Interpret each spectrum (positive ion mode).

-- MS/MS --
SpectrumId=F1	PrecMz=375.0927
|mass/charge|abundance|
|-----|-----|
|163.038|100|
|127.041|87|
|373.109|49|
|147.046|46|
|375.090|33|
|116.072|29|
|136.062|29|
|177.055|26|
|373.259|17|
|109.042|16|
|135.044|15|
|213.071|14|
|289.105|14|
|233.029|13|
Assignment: Tentative composition C15H19O11+. A better scan would help confirm this. Some main peaks are unassigned, so the spectrum may be mixed. Elutes at 0.8 min.

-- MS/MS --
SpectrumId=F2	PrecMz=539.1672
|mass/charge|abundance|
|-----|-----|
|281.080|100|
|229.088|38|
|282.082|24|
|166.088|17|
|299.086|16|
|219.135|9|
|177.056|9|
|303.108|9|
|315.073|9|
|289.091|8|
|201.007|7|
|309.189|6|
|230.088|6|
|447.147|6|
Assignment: Composition C30H28NaO8+; not identified further. Elutes at 0.8 min.

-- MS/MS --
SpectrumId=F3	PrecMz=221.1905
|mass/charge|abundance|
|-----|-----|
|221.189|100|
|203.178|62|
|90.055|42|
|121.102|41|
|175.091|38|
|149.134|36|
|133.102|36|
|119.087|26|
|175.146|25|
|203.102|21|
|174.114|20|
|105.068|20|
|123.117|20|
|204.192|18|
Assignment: Composition C15H25O+; not identified further. A better scan would help confirm this. Elutes at 0.8 min.

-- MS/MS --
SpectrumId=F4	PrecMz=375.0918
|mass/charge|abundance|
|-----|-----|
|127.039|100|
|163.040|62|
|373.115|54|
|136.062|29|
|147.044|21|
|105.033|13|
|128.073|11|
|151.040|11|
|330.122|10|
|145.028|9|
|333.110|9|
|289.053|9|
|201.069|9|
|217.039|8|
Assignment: Tentative composition C15H19O11+. A better scan would help confirm this. (p = 0.81). Elutes at 0.8 min.
Fragment ions: 105.033 C7H5O+ | 127.039 C6H7O3+ | 145.028 C9H5O2+ | 147.044 C9H7O2+ | 163.040 C9H7O3+

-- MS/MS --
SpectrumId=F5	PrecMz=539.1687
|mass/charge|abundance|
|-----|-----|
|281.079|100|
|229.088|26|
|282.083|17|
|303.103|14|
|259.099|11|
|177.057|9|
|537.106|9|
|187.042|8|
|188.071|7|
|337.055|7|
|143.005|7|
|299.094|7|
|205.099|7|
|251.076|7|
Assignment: Tentative composition C30H28NaO8+. (p = 0.83). Elutes at 0.8 min.
Fragment ions: 251.076 C9H15O8+ | 281.079 C15H14NaO4+

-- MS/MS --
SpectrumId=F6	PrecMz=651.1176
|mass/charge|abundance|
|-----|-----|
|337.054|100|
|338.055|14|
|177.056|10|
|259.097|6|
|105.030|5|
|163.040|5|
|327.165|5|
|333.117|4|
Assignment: Tentative composition C26H28NaO18+. (p = 0.83). Elutes at 0.8 min.
Fragment ions: 259.097 C15H15O4+ | 333.117 C14H21O9+ | 337.054 C13H14NaO9+

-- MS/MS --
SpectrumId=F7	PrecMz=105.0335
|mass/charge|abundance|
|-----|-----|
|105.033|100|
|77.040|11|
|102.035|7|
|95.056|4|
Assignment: Composition C7H5O+; not identified further. Elutes at 0.9 min.

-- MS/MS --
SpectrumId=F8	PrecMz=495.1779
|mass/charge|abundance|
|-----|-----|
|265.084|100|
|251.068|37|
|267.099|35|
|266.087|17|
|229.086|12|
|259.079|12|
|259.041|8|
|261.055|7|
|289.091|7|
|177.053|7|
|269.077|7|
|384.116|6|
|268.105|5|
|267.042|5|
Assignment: Tentative composition C29H28NaO6+. (p = 0.53). Elutes at 0.9 min.
Fragment ions: 177.053 C8H10NaO3+ | 229.086 C14H13O3+ | 251.068 C14H12NaO3+ | 261.055 C17H9O3+ | 265.084 C15H14NaO3+ | 267.099 C15H16NaO3+ | 269.077 C14H14NaO4+

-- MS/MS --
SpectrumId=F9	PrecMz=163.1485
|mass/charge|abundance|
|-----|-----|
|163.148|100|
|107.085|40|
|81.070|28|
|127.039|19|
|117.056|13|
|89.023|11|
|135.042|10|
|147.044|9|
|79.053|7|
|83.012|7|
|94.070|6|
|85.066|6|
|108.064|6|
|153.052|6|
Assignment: Tentative composition C12H19+. Elutes at 0.9 min.

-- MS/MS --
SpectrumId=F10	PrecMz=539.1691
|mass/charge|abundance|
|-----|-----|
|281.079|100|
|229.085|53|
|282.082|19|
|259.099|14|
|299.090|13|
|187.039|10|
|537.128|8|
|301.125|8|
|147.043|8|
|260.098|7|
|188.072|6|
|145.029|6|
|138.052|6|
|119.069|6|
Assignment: Composition C30H28NaO8+; not identified further. A better scan would help confirm this. (p = 0.94). Elutes at 0.9 min.
Fragment ions: 145.029 C9H5O2+ | 147.043 C9H7O2+ | 187.039 C11H7O3+ | 229.085 C14H13O3+ | 281.079 C15H14NaO4+ | 299.090 C17H15O5+

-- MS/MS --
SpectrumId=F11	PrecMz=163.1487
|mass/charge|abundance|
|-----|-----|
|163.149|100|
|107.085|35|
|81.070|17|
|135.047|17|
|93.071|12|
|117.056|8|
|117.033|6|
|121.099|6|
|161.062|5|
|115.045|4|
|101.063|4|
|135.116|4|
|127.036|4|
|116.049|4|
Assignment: Tentative composition C12H19+. (p = 0.59). Elutes at 0.9 min.
Fragment ions: 81.070 C6H9+ | 93.071 C7H9+ | 107.085 C8H11+ | 135.116 C10H15+ | 163.149 C12H19+ precursor

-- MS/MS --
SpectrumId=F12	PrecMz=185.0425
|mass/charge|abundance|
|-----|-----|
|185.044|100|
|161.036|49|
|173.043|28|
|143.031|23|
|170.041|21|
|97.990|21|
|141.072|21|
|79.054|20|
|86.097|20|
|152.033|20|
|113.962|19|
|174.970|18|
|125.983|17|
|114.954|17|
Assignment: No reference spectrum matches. Formula: undetermined. Mass differences fit C2H2O to 143.031. Elutes at 0.9 min.

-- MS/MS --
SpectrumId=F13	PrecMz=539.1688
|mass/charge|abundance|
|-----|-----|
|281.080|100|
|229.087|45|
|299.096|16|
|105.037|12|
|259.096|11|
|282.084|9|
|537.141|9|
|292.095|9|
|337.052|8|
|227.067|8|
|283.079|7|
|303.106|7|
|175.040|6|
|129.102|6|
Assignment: Tentative composition C30H28NaO8+. (p = 0.61). Elutes at 0.9 min.
Fragment ions: 175.040 C10H7O3+ | 259.096 C15H15O4+ | 281.080 C17H13O4+ | 283.079 C11H16NaO7+

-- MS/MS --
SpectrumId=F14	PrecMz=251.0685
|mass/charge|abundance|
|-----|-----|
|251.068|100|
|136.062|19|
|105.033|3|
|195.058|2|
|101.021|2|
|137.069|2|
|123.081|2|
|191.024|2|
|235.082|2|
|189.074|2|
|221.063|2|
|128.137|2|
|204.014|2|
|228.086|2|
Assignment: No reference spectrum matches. Formula: undetermined. Elutes at 0.9 min.

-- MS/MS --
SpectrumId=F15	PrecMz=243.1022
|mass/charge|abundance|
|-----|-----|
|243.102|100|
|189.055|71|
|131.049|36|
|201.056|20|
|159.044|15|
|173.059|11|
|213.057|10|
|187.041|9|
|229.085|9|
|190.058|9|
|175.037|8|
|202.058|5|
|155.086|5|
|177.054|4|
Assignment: C15H15O3+; most likely C15H14O3 as [M+H]+. No structure assigned. A better scan would help confirm this. (p = 0.71). Elutes at 0.9 min.
Fragment ions: 131.049 C9H7O+ | 155.086 C12H11+ | 159.044 C10H7O2+ | 173.059 C11H9O2+ | 177.054 C10H9O3+ | 189.055 C11H9O3+ | 243.102 C15H15O3+ precursor

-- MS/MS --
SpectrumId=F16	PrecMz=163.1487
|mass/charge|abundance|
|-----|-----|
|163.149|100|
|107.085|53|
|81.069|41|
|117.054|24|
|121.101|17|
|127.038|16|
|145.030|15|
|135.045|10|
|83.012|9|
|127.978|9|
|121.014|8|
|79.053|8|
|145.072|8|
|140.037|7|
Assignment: Composition C12H19+; not identified further. A better scan would help confirm this. Elutes at 1.0 min.

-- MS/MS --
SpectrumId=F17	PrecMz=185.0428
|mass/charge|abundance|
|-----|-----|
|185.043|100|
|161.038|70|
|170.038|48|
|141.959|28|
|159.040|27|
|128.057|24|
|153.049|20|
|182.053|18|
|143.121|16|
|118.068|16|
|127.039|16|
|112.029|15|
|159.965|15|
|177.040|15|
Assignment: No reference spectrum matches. Formula: undetermined. By mass alone: 127.039 C6H7O3+. Elutes at 1.0 min.

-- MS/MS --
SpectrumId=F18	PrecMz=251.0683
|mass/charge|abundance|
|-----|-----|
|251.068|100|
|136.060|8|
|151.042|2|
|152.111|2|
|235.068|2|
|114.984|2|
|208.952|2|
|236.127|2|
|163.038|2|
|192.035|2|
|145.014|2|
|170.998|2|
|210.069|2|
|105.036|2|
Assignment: Tentative composition C14H12NaO3+. This ion alone may not settle the call. Elutes at 1.0 min.

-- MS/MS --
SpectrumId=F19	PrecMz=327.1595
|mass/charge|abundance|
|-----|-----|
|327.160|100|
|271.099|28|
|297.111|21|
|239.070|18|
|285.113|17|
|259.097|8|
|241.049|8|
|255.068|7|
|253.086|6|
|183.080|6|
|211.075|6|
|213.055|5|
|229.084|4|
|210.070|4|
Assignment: C20H23O4+; most likely C20H22O4 as [M+H]+. No structure assigned. (p = 0.95). Elutes at 1.0 min.
Fragment ions: 183.080 C13H11O+ | 211.075 C14H11O2+ | 213.055 C13H9O3+ | 239.070 C15H11O3+ | 241.049 C14H9O4+ | 253.086 C16H13O3+ | 259.097 C15H15O4+ | 297.111 C18H17O4+ | 327.160 C20H23O4+ precursor
Chance of each structure for C20H22O4 [M+H]+: Dentatin, C=CC(C)(C)c1c2c(c(OC)c3ccc(=O)oc13)C=CC(C)(C)O2, p=0.29 | C=CC(C)(C)c1c(OC)c2c(c3ccc(=O)oc13)OC(C)(C)C=C2, p=0.17 | other, p=0.54

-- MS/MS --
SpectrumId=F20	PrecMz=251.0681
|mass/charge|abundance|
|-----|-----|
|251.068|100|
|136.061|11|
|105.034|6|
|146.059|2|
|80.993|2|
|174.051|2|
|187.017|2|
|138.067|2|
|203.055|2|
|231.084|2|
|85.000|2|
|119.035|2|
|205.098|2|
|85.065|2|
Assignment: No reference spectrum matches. Formula: undetermined. By mass alone: 119.035 C5H3N4+, 85.065 C5H9O+. Elutes at 1.0 min.

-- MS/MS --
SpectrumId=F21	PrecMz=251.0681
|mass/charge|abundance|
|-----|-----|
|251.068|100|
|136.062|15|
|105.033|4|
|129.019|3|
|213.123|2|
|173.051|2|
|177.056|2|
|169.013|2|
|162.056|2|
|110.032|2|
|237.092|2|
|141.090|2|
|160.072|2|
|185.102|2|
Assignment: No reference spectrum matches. Formula: undetermined. By mass alone: 129.019 C5H5O4+. Elutes at 1.0 min.

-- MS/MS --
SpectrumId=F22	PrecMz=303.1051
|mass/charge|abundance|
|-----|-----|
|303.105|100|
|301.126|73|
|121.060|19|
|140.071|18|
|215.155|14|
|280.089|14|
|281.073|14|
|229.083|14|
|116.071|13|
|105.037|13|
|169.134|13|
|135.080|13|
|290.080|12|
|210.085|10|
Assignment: Tentative composition C11H20NaO8+. Possibly formed in the source. Some main peaks are unassigned, so the spectrum may be mixed. Elutes at 1.0 min.

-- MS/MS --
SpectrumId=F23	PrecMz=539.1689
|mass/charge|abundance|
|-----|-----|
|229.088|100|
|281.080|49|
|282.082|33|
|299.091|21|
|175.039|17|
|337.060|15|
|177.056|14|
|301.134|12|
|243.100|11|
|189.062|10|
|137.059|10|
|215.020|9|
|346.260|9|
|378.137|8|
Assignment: Composition C30H28NaO8+; not identified further. A better scan would help confirm this. Some main peaks are unassigned, so the spectrum may be mixed. Elutes at 1.0 min.

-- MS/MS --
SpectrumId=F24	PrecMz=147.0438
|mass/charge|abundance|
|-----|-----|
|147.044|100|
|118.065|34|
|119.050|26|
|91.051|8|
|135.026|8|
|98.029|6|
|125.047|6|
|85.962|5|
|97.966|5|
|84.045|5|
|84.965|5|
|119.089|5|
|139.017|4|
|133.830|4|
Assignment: Composition C9H7O2+; not identified further. A better scan would help confirm this. Elutes at 1.0 min.

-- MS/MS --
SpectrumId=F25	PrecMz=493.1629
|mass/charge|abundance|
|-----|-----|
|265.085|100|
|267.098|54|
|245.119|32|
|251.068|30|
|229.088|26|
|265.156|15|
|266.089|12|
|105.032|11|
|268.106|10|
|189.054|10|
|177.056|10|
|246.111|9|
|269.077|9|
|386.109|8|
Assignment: C29H26NaO6+; most likely C29H26O6 as [M+Na]+. No structure assigned. A better scan would help confirm this. (p = 0.72). Elutes at 1.0 min.
Fragment ions: 105.032 C5H6NaO+ | 189.054 C11H9O3+ | 251.068 C14H12NaO3+ | 265.085 C17H13O3+

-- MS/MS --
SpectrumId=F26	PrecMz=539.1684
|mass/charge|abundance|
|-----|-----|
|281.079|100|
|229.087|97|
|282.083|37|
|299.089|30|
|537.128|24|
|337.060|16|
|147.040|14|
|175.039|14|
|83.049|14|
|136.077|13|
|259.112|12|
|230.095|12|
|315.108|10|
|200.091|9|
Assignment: Tentative composition C30H28NaO8+. (p = 0.83). Elutes at 1.0 min.
Fragment ions: 83.049 C5H7O+ | 175.039 C10H7O3+ | 229.087 C14H13O3+ | 259.112 C19H15O+ | 281.079 C15H14NaO4+ | 299.089 C15H16NaO5+ | 315.108 C14H19O8+

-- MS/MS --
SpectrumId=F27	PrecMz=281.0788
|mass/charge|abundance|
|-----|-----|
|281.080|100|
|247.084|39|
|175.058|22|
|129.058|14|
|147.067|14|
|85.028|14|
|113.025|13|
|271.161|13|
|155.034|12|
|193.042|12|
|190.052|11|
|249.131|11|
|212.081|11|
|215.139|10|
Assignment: Tentative composition C15H14NaO4+. A better scan would help confirm this. Elutes at 1.1 min.

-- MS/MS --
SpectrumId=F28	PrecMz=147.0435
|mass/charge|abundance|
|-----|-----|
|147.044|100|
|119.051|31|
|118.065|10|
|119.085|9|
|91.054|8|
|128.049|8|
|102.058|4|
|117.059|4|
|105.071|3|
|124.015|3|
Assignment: Composition C9H7O2+; not identified further. A better scan would help confirm this. Elutes at 1.1 min.

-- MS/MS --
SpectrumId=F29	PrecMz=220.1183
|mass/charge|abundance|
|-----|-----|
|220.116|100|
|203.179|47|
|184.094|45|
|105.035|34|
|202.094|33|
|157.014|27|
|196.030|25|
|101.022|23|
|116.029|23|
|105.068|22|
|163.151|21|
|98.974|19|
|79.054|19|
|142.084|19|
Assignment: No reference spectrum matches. Formula: undetermined. Elutes at 1.1 min.

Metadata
Organism or sample type: Citrus sinensis
Instrument: maXis 4G
Preparation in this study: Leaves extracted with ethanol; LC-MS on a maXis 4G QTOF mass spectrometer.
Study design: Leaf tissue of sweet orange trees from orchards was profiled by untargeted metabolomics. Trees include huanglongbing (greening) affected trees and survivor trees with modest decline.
Material: leaf
Method: maXis 4G LC-MS
Extract: ethanol
Title: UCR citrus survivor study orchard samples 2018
